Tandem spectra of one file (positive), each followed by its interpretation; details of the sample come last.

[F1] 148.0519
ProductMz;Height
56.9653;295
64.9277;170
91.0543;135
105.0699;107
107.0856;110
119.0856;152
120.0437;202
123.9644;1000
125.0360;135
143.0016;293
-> Low-mass fragments fit 91.0543 C7H7+. Formula: undetermined. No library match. Elutes at 139 s.

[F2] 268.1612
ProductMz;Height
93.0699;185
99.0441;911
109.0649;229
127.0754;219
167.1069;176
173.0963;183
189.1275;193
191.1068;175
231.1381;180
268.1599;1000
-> Formula: undetermined. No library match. Elutes at 146 s.

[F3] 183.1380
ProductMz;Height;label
81.0701;283;C6H9+
95.0492;425;C6H7O+ (loss of C5H12O)
95.0856;486;C7H11+ (loss of C4H8O2)
109.1013;468;C8H13+ (loss of C3H6O2)
113.9638;1000;
123.0442;459;
123.0805;361;
131.9743;481;
137.1325;638;C10H17+ (loss of CH2O2)
165.0912;313;
-> C11H19O2+; most likely C11H18O2 as [M+H]+. No structure assigned. Elutes at 190 s.

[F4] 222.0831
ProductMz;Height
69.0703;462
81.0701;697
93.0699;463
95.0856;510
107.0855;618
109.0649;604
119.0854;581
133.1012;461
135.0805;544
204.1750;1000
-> Formula: undetermined. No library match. Elutes at 214 s.

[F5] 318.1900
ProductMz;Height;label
59.0497;212;C3H7O+
95.0857;265;C7H11+
99.0806;194;C6H11O+
121.0650;274;C8H9O+
123.0804;168;
139.0753;192;C8H11O2+
149.0598;228;C9H9O2+
167.0704;286;C9H11O3+
185.0810;1000;C9H13O4+
277.1794;189;
-> Ion formula probably C15H28NO6+. Elutes at 237 s.

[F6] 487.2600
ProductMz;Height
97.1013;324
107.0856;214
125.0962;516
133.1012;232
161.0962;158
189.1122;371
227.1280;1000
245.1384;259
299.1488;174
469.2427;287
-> Low-mass fragments fit 107.0856 C8H11+, 97.1013 C7H13+. Formula: undetermined. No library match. Elutes at 253 s.

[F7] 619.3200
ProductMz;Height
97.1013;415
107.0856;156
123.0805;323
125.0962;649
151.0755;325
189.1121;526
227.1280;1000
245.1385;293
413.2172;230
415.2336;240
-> Low-mass fragments fit 107.0856 C8H11+, 97.1013 C7H13+. Formula: undetermined. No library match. Elutes at 262 s.

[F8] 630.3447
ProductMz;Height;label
81.0701;190;C6H9+
95.0856;248;C7H11+
97.1012;428;C7H13+
107.0856;286;C8H11+
125.0962;714;
133.1012;233;
163.1119;223;C11H15O+
189.1121;483;C9H17O4+
213.1120;206;C11H17O4+
227.1280;1000;C12H19O4+
-> Ion formula probably C29H53NNaO12+. Another ion of the same compound would help confirm this. Elutes at 292 s.

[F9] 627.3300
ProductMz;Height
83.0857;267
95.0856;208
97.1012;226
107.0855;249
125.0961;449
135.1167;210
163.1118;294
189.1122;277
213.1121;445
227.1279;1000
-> Low-mass fragments fit 135.1167 C10H15+, 107.0855 C8H11+, 97.1012 C7H13+, 95.0856 C7H11+, 83.0857 C6H11+. Ranked ion formulas (unconfirmed): C39H47O7+, score 0.18. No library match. Elutes at 297 s.

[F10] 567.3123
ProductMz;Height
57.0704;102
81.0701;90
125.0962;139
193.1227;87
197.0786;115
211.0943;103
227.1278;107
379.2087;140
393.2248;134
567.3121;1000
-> Low-mass fragments fit 81.0701 C6H9+, 57.0704 C4H9+. Formula: undetermined. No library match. Elutes at 316 s.

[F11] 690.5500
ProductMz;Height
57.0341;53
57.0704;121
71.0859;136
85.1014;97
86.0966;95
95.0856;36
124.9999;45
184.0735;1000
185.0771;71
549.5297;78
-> Low-mass fragments fit 86.0966 C5H12N+, 85.1014 C6H13+, 71.0859 C5H11+, 57.0704 C4H9+, 57.0341 C3H5O+. Formula: undetermined. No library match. Elutes at 338 s.

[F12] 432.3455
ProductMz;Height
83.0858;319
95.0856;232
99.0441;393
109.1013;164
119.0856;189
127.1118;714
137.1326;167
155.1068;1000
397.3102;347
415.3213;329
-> Neutral losses: H2O + NH3 to 397.3102. Ranked ion formulas (unconfirmed): C27H46NO3+, score 0.78. Under C27H46NO3+: fragment formulas: 415.3213 C27H43O3+, 397.3102 C27H41O2+, 155.1068 C9H15O2+, 137.1326 C10H17+, 127.1118 C8H15O+, 119.0856 C9H11+, 109.1013 C8H13+, 99.0441 C5H7O2+, 95.0856 C7H11+, 83.0858 C6H11+. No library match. Elutes at 338 s.

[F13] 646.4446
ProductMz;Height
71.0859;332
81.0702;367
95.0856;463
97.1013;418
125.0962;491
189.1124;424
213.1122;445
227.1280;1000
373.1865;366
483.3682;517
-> Ranked ion formulas (unconfirmed): C34H65NO8P+, score 0.55. If right, neutral C34H64NO8P, [M+H]+. Under C34H65NO8P+: fragments: 227.1280 C12H19O4+, 213.1122 C11H17O4+, 189.1124 C9H17O4+, 97.1013 C7H13+, 95.0856 C7H11+, 81.0702 C6H9+, 71.0859 C5H11+. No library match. Elutes at 347 s.

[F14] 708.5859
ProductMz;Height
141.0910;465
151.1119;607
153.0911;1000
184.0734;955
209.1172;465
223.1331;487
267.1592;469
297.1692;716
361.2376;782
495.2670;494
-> Low-mass fragments fit 151.1119 C10H15O+. Formula: undetermined. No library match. Elutes at 351 s.

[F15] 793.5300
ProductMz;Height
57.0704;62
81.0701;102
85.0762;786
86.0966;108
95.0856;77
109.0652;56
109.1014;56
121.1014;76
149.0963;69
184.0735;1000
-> Low-mass fragments fit 109.1014 C8H13+, 109.0652 C7H9O+, 95.0856 C7H11+, 86.0966 C5H12N+, 85.0762 C4H9N2+, 81.0701 C6H9+, 57.0704 C4H9+. Formula: undetermined. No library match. Elutes at 359 s.

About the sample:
Source: Homo sapiens
Acquired on: Q Exactive
Material: arm skin
Method: C18 positive ESI, Q Exactive
Clinical group: healthy
Extract: ethanol-water (9:1)
Project: Amerindians UrbanizationGradient
Accession: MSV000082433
